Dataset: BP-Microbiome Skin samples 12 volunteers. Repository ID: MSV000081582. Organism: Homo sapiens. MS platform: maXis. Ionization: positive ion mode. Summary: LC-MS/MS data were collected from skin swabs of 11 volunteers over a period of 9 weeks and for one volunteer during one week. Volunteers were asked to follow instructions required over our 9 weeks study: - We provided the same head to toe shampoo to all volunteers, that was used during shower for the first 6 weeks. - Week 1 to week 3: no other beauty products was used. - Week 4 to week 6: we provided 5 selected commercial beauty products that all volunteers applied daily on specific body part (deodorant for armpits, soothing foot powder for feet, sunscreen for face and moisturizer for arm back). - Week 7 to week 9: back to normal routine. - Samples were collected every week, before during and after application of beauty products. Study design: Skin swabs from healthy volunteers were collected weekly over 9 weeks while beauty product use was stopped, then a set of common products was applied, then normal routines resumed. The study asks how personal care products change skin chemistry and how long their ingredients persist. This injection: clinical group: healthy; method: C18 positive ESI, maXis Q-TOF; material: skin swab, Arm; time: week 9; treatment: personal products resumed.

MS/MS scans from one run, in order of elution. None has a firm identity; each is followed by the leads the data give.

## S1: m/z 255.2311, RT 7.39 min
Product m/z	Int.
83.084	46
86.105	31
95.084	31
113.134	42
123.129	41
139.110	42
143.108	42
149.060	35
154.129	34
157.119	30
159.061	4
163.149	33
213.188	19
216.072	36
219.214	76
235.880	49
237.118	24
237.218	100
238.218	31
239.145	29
C16H31O2+; most likely C16H30O2 as [M+H]+. No structure assigned.

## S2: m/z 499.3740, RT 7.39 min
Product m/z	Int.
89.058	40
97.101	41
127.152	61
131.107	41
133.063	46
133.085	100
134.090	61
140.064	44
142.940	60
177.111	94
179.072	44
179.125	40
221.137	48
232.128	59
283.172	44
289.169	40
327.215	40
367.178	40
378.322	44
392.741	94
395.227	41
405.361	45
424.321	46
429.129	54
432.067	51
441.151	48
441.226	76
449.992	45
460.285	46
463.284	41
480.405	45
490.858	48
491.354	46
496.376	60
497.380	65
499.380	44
Tentative composition C27H51N2O6+. This spectrum alone may not be enough to confirm it. Some main peaks are unassigned, so the spectrum may be mixed.

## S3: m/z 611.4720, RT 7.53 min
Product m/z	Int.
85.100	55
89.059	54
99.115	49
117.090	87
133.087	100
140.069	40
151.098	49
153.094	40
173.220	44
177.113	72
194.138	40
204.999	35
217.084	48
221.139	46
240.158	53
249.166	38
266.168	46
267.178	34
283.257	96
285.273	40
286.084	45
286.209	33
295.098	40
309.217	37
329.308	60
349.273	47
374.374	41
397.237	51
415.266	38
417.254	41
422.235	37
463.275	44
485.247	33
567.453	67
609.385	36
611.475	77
Tentative composition C32H67O10+.

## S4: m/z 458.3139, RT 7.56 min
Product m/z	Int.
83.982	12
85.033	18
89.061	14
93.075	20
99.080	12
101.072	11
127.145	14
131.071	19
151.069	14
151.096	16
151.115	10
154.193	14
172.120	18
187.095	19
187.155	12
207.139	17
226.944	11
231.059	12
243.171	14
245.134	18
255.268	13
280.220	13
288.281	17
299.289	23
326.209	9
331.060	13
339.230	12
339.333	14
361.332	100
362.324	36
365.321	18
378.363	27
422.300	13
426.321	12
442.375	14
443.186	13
Small ions: 101.072 C4H9N2O+, 89.061 C4H9O2+.

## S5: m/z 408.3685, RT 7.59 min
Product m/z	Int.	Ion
83.085	2
85.099	2
89.060	7
90.065	2
107.069	4
107.095	2
127.148	2
128.153	3
133.086	10
134.087	3
151.095	2
155.183	4
177.111	5
178.161	2
183.080	3
192.027	3
195.122	27	C8H19O5+
196.131	4
197.226	3
249.816	2
270.202	2
285.277	5
286.300	2
349.180	2
349.392	2
386.420	2
390.895	2
391.009	2
391.343	100	C22H47O5+ loss of NH3
392.343	19
392.416	2
393.348	2
394.366	2
394.453	2
394.792	2
408.370	2	C22H50NO5+ (precursor)
Tentatively 2-[2-[2-(2-tetradecoxyethoxy)ethoxy]ethoxy]ethanol, CCCCCCCCCCCCCCOCCOCCOCCOCCO or a related isomer (C22H46O5, [M+NH4]+). Class: Organooxygen compounds. Estimated probability 0.60.
Possible structures for C22H46O5 [M+NH4]+ (probability): 2-[2-[2-(2-tetradecoxyethoxy)ethoxy]ethoxy]ethanol, CCCCCCCCCCCCCCOCCOCCOCCOCCO (0.60) | other (0.40)

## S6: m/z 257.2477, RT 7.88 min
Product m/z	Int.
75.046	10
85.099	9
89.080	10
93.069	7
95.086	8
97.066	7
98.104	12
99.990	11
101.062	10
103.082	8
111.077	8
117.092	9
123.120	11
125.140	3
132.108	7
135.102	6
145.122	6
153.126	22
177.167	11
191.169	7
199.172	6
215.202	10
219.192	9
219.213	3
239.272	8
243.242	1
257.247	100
Tentative composition C16H33O2+.

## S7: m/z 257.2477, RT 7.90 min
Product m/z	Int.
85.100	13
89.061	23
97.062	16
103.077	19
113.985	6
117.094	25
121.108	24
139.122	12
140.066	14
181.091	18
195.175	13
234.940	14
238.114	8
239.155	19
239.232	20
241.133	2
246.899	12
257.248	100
Tentative composition C16H33O2+. This scan alone may not settle the call.

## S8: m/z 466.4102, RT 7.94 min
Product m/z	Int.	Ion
77.102	1
85.100	1
89.060	9
104.104	1
113.132	2
125.130	2
127.149	2
133.086	17
134.093	1
151.095	1
151.127	2
155.177	2
177.110	5
195.125	3
210.250	2
213.255	1
221.145	2
239.149	23	C10H23O6+
240.155	6
240.204	1
277.773	1
289.237	1
299.295	2
300.301	2
317.312	2
343.316	3
350.024	1
359.150	1
361.340	1
364.186	2
365.313	1
449.385	100	C25H53O6+ loss of NH3
450.389	22
450.445	2
451.391	4
466.411	18	C25H56NO6+ (precursor)
Tentatively CCCCCCCCCCCCCCCOCCOCCOCCOCCOCCO or a related isomer (C25H52O6, [M+NH4]+). Class: Organooxygen compounds. Estimated probability 0.57.
Possible structures for C25H52O6 [M+NH4]+ (probability): CCCCCCCCCCCCCCCOCCOCCOCCOCCOCCO (0.57) | other (0.43)

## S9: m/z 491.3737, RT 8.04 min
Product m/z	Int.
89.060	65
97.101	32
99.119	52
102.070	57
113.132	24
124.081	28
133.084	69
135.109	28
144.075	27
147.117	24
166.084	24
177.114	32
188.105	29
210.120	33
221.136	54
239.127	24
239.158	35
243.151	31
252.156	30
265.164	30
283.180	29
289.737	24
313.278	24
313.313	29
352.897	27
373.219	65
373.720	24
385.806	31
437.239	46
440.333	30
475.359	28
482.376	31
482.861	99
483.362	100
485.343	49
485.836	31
Tentative composition C30H51O5+. This scan alone may not settle the call. Some main peaks are unassigned, so the spectrum may be mixed.

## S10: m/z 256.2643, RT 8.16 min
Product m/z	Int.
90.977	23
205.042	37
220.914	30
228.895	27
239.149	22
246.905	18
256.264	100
Tentative composition C16H34NO+. This scan alone may not settle the call.

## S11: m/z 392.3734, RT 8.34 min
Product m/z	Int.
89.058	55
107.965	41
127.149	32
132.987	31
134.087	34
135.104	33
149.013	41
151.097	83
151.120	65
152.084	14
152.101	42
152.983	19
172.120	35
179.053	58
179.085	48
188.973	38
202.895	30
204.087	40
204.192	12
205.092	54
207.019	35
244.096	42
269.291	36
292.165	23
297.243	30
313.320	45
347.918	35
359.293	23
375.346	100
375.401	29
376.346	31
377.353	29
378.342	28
Tentative composition C22H50NO4+. This scan alone may not settle the call. Some main peaks are unassigned, so the spectrum may be mixed.

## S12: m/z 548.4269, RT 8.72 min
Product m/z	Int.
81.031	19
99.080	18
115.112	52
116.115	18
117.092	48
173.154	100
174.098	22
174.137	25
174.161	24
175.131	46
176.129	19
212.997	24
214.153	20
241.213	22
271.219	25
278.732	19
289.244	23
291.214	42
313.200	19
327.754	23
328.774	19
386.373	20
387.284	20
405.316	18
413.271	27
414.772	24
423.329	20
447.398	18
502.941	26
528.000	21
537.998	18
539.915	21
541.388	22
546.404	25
Neutral losses: C6H10O5 to 386.373. Small ions: 174.161 C8H20N3O+.

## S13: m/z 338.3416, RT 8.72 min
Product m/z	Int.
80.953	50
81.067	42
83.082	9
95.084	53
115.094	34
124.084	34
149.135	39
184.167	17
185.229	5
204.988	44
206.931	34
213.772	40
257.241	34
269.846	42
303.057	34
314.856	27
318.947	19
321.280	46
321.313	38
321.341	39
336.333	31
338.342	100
Tentative composition C22H44NO+. This scan alone may not settle the call. Some main peaks are unassigned, so the spectrum may be mixed.

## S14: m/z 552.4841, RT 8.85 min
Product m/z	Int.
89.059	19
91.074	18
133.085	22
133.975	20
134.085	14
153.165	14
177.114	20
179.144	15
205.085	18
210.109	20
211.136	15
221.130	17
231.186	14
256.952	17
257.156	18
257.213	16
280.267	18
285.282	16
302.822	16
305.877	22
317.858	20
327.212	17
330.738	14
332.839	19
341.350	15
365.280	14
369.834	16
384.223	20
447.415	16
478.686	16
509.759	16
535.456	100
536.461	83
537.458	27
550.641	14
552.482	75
Tentative composition C30H66NO7+. This scan alone may not settle the call.

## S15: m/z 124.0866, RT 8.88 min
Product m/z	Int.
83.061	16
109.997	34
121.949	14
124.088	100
Tentative composition C6H10N3+. This scan alone may not settle the call.
